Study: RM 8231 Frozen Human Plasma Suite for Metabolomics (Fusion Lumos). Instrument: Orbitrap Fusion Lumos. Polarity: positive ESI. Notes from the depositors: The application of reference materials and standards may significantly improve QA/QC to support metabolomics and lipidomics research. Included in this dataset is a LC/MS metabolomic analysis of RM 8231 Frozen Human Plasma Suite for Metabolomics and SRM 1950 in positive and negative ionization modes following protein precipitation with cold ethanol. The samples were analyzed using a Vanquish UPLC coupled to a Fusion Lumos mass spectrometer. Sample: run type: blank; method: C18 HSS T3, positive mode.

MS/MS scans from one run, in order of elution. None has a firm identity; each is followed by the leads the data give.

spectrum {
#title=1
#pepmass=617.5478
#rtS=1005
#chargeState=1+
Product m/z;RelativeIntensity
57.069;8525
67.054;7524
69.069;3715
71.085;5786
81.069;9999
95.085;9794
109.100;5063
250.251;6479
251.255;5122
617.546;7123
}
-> Tentative composition C40H73O4+.
Peak assignments: m/z 617.546 C40H73O4+ precursor; m/z 109.100 C8H13+; m/z 95.085 C7H11+; m/z 81.069 C6H9+; m/z 71.085 C5H11+; m/z 69.069 C5H9+; m/z 67.054 C5H7+; m/z 57.069 C4H9+

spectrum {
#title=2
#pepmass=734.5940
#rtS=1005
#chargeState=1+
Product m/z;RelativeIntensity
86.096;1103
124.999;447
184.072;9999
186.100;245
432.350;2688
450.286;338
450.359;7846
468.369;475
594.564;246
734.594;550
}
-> Tentative composition C41H83NO7P+. What was isolated is the M+2 isotope of that ion.

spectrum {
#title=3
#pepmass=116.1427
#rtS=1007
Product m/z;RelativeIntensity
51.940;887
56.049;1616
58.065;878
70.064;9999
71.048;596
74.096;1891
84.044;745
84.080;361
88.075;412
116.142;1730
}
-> Tentative composition C7H18N+. Some main peaks are unassigned, so the spectrum may be mixed.

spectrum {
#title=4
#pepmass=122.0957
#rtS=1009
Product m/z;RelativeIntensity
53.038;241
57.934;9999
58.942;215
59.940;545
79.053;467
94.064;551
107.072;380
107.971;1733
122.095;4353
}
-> Tentative composition C8H12N+. Some main peaks are unassigned, so the spectrum may be mixed.

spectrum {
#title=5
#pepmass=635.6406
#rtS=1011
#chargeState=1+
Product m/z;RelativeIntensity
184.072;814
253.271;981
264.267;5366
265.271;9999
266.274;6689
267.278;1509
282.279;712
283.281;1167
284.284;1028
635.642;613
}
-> Tentative composition C41H83N2O2+. This ion alone may not settle the call.

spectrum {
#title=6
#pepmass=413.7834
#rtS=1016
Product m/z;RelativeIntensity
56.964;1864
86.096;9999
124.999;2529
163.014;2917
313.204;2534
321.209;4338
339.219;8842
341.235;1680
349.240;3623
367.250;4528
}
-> By mass alone: 86.096 C5H12N+. No confident formula. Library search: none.

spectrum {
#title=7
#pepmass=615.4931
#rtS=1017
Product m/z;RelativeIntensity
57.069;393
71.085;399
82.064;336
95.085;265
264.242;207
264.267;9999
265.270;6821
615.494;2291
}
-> Tentative composition C39H67O5+. This scan alone may not settle the call. Some main peaks are unassigned, so the spectrum may be mixed.

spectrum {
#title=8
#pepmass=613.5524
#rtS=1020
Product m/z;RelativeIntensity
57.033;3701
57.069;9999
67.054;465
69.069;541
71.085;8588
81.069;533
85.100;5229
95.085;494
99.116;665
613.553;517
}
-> Formula candidates: C41H73O3+, score 0.87. If right, neutral C41H72O3, [M+H]+. Under C41H73O3+: peaks explained: 99.116 C7H15+, 95.085 C7H11+, 85.100 C6H13+, 81.069 C6H9+, 71.085 C5H11+, 69.069 C5H9+, 67.054 C5H7+, 57.069 C4H9+, 57.033 C3H5O+. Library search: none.

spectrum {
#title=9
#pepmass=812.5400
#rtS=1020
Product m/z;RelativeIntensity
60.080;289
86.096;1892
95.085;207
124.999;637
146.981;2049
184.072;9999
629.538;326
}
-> Likely formula C44H78NO10P ([M+H]+, ion C44H79NO10P+).
Peak assignments: m/z 184.072 C5H15NO4P+; m/z 124.999 C2H6O4P+; m/z 86.096 C5H12N+

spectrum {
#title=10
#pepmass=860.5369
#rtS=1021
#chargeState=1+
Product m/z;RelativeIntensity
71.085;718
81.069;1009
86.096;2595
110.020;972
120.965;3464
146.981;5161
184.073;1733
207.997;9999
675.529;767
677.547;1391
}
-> Tentatively the lipid PS 40:5 (C46H80NO10P, [M+Na]+).
Peak assignments: m/z 677.547 C45H73O4+; m/z 207.997 C3H8NNaO6P+; m/z 146.981 C2H5NaO4P+; m/z 110.020 C3H5NNaO2+; m/z 86.096 C5H12N+; m/z 81.069 C6H9+; m/z 71.085 C5H11+

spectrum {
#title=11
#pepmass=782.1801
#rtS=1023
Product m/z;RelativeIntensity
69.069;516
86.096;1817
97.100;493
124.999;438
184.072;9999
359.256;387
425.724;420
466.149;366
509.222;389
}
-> By mass alone: 86.096 C5H12N+, 69.069 C5H9+. No confident formula. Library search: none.

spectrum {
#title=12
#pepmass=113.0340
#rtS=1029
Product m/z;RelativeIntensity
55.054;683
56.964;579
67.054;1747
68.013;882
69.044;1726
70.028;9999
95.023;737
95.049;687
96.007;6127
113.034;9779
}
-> [M+H]+ of C4H4N2O2; probably Uracil, O=c1cc[nH]c(=O)[nH]1 or a near isomer. Likely class: Diazines.
Peak assignments: m/z 113.034 C4H5N2O2+ precursor; m/z 96.007 C4H2NO2+; m/z 95.023 C4H3N2O+; m/z 70.028 C3H4NO+; m/z 69.044 C3H5N2+; m/z 68.013 C3H2NO+
Candidates for C4H4N2O2 [M+H]+, with the chance of each: Uracil, O=c1cc[nH]c(=O)[nH]1: 0.40; other: 0.60

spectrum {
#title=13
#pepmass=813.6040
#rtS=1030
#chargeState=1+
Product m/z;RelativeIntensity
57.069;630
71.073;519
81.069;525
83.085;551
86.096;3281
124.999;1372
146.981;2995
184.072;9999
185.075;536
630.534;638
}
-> By mass alone: 86.096 C5H12N+, 83.085 C6H11+, 81.069 C6H9+, 57.069 C4H9+. No confident formula. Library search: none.

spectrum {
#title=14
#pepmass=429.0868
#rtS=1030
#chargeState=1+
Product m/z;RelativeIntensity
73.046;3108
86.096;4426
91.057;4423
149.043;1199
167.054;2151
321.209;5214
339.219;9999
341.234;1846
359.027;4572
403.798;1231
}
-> Reads as siloxane background ion. This scan alone may not settle the call.

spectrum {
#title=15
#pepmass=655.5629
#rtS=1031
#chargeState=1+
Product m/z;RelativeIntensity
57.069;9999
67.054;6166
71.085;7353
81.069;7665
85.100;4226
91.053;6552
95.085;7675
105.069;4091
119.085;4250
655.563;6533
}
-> Tentative composition C43H75O4+.
Peak assignments: m/z 655.563 C43H75O4+ precursor; m/z 119.085 C9H11+; m/z 105.069 C8H9+; m/z 95.085 C7H11+; m/z 91.053 C7H7+; m/z 85.100 C6H13+; m/z 81.069 C6H9+; m/z 71.085 C5H11+; m/z 67.054 C5H7+; m/z 57.069 C4H9+

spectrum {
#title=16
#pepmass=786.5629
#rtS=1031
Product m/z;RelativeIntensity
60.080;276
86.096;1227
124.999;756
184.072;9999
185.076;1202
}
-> Tentative composition C43H81NO9P+.
Peak assignments: m/z 184.072 C5H15NO4P+; m/z 124.999 C2H6O4P+; m/z 86.096 C5H12N+

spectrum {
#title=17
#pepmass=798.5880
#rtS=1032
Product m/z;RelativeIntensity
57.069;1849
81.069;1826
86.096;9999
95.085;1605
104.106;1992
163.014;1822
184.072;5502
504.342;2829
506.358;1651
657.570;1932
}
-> Tentative composition C45H83NO8P+. What was isolated is the M+2 isotope of that ion.

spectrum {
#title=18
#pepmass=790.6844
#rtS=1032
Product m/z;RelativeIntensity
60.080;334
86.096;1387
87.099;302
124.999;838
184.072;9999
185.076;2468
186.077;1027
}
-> [M+H]+ of SM 40:0;O2, C45H93N2O6P. What was isolated is the M+1 isotope of that ion.

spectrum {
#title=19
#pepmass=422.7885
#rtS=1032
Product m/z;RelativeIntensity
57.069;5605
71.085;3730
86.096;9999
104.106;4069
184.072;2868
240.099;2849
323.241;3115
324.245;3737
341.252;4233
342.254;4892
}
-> By mass alone: 104.106 C5H14NO+, 86.096 C5H12N+, 71.085 C5H11+, 57.069 C4H9+. Commonly read as 104.106 (choline), though other structures fit. No confident formula. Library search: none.

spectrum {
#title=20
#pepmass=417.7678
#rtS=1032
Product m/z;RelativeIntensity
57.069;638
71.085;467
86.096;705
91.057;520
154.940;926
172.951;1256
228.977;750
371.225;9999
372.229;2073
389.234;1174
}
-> By mass alone: 86.096 C5H12N+, 57.069 C4H9+. No confident formula. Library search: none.

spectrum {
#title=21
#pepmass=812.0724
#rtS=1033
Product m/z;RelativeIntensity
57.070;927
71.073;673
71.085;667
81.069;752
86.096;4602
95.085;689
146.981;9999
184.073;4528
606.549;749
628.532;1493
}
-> By mass alone: 95.085 C7H11+, 86.096 C5H12N+, 81.069 C6H9+, 71.085 C5H11+, 57.070 C4H9+. No confident formula. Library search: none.

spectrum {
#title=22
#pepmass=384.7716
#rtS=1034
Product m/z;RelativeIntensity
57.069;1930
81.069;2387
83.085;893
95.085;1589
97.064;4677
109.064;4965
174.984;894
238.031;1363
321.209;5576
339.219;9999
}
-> By mass alone: 109.064 C7H9O+, 97.064 C6H9O+, 95.085 C7H11+, 83.085 C6H11+, 81.069 C6H9+, 57.069 C4H9+. No confident formula. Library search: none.

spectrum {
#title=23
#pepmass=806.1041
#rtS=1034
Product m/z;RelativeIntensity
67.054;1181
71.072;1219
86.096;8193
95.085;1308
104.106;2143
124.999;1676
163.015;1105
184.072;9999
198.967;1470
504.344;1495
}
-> By mass alone: 104.106 C5H14NO+, 95.085 C7H11+, 86.096 C5H12N+, 67.054 C5H7+. Commonly read as 104.106 (choline), though other structures fit. No confident formula. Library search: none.

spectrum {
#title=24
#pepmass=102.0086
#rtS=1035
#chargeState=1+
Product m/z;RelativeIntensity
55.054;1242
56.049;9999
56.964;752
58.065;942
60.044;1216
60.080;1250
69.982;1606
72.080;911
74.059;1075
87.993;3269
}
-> Mass differences fit CH4O to 69.982. No confident formula. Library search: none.

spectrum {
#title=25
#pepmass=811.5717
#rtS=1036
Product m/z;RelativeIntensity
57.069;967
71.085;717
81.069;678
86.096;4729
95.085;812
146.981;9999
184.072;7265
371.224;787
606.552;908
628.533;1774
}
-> By mass alone: 95.085 C7H11+, 86.096 C5H12N+, 81.069 C6H9+, 71.085 C5H11+, 57.069 C4H9+. No confident formula. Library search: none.

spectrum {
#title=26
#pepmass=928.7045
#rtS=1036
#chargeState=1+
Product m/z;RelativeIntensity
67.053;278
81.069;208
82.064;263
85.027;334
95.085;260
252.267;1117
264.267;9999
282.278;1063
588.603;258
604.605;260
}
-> Tentatively the lipid Hex2Cer 40:1;O2 (C52H99NO13, [M+H-H2O]+).
Peak assignments: m/z 282.278 C18H36NO+; m/z 264.267 C18H34N+; m/z 252.267 C17H34N+

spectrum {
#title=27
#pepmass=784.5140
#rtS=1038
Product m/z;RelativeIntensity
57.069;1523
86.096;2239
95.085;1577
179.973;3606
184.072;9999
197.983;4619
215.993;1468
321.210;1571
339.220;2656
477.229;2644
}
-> By mass alone: 95.085 C7H11+, 86.096 C5H12N+, 57.069 C4H9+. No confident formula. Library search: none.

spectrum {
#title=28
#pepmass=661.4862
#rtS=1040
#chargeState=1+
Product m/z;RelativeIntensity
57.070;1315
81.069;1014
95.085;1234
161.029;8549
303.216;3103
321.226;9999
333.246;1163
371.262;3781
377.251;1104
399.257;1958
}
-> By mass alone: 95.085 C7H11+, 81.069 C6H9+, 57.070 C4H9+. No confident formula. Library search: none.

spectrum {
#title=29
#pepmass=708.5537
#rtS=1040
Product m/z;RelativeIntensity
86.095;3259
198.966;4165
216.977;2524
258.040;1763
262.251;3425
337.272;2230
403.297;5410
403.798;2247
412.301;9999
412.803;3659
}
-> By mass alone: 86.095 C5H12N+. No confident formula. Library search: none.

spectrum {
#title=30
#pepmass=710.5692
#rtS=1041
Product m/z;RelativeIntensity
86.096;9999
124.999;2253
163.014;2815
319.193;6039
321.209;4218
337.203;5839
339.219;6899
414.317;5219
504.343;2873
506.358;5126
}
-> By mass alone: 86.096 C5H12N+. No confident formula. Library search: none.

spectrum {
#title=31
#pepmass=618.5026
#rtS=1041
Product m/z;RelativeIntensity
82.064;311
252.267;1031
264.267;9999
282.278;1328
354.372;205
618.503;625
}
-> Formula candidates: C33H68N3O7+, score 0.10. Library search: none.

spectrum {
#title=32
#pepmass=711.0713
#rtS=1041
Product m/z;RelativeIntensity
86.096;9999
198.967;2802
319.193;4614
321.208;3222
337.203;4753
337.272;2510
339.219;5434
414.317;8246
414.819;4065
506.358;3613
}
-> By mass alone: 86.096 C5H12N+. No confident formula. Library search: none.

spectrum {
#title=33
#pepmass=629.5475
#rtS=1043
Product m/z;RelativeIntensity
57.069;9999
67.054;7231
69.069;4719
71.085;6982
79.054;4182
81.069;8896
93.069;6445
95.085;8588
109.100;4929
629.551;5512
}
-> Formula candidates: C41H73O4+, score 0.84. If right, neutral C41H72O4, [M+H]+. Under C41H73O4+: main product ions: 109.100 C8H13+, 95.085 C7H11+, 93.069 C7H9+, 81.069 C6H9+, 79.054 C6H7+, 71.085 C5H11+, 69.069 C5H9+, 67.054 C5H7+, 57.069 C4H9+. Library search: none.

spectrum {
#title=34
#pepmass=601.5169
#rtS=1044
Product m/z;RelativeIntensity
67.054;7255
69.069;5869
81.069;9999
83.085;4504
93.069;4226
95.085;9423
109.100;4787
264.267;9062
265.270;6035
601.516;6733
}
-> Likely formula C39H70O5 ([M+H-H2O]+, ion C39H69O4+). Likely class: Glycerolipids.
Peak assignments: m/z 601.516 C39H69O4+ precursor; m/z 109.100 C8H13+; m/z 95.085 C7H11+; m/z 93.069 C7H9+; m/z 83.085 C6H11+; m/z 81.069 C6H9+; m/z 69.069 C5H9+; m/z 67.054 C5H7+
